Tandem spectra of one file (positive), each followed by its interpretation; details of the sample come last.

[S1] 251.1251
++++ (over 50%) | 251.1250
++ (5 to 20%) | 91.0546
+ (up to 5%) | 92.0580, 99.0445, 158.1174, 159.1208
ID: Ion C12H20NaO4+, likely [M+Na]+ of C12H20O4; structure open. A better scan would help confirm this. Estimated probability 0.75. Eluted at 1.9 min.

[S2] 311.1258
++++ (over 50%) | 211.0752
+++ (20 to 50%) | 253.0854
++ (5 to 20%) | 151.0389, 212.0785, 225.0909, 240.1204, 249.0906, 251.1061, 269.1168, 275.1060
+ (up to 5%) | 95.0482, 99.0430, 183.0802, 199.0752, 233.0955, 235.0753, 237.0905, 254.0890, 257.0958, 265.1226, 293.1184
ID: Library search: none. Formula candidates: C11H23N2O6S+ 0.64. If right, neutral C11H22N2O6S, [M+H]+. Eluted at 2.0 min.

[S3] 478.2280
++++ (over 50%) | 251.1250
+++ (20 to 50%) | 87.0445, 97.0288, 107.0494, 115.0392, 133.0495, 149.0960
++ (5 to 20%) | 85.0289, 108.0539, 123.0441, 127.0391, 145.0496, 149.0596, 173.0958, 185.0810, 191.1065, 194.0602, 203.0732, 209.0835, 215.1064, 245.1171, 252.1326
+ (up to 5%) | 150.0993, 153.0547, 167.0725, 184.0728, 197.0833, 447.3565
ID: Composition C21H36NO11+; not identified further. Class: Fatty Acyls. Estimated probability 0.96. Eluted at 2.0 min.

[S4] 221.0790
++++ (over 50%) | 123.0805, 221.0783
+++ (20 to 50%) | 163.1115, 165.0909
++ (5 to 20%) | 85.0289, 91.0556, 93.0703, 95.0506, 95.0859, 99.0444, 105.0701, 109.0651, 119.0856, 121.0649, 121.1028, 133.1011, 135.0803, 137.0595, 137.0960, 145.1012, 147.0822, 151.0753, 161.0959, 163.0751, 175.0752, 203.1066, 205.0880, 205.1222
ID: Ion C10H14NaO4+, likely [M+Na]+ of C10H14O4; structure open. Estimated probability 0.80. Eluted at 1.9 min.
Structure candidates for C10H14O4 [M+Na]+, most likely first: Guaifenesin, COc1ccccc1OCC(O)CO (0.08) | Stagonolide d, CC1OC(=O)CCC(O)C=CC2OC12 (0.05) | not listed (0.87)

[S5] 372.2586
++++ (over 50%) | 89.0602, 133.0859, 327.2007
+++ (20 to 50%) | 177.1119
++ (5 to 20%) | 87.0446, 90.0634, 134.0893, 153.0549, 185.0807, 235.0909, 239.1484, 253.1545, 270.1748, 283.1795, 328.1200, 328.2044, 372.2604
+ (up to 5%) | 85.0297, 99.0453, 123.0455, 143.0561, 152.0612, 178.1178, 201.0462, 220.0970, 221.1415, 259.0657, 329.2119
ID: Ion C16H38NO8+, likely [M+NH4]+ of C16H34O8; structure open. Class: Organooxygen compounds. Estimated probability 0.85. Eluted at 1.9 min.
Structure candidates for C16H34O8 [M+NH4]+, most likely first: CCOCCOCCOCCOCCOCCOCCOCCO (0.30) | CCC(O)COCCOCCOCCOCCOCCOCCO (0.05) | not listed (0.65)

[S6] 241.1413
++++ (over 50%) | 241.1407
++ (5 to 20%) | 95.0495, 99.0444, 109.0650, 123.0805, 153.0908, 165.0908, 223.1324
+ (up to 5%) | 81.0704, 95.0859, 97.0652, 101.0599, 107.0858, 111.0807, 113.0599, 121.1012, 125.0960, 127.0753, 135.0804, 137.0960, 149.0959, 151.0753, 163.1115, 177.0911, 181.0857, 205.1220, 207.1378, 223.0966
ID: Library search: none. Formula: undetermined. Fragments with one fitting formula: 101.0599 C5H9O2+. Eluted at 1.9 min.

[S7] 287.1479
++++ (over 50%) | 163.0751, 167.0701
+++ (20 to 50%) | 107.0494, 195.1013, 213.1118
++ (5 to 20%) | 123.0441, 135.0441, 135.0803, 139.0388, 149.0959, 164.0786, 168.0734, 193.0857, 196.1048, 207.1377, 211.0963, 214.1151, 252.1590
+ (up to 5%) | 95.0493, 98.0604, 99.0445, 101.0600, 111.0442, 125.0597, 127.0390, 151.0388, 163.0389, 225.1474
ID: Ion C14H23O6+, likely [M+H]+ of C14H22O6; structure open. Estimated probability 0.88. Eluted at 2.1 min.
Structure candidates for C14H22O6 [M+H]+, most likely first: COc1cc(CCCO)cc(OC)c1OC(CO)CO (0.14) | not listed (0.86)

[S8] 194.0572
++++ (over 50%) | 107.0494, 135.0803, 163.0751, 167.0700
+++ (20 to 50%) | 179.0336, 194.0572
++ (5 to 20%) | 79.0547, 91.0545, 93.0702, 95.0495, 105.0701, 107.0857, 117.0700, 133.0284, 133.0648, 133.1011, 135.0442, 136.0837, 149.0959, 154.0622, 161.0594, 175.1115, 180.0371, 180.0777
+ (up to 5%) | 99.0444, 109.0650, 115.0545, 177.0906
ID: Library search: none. Formula: undetermined. Fragments with one fitting formula: 117.0700 C9H9+, 95.0495 C6H7O+, 91.0545 C7H7+, 79.0547 C6H7+. Eluted at 1.9 min.

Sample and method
Source given for the study: drinking fountain
Acquired on: Q Exactive
Preparation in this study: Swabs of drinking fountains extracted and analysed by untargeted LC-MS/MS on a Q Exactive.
Setting: public drinking fountain
Material: drinking fountain swab
Title: Wide MS Course Human Habitat Group 5
MassIVE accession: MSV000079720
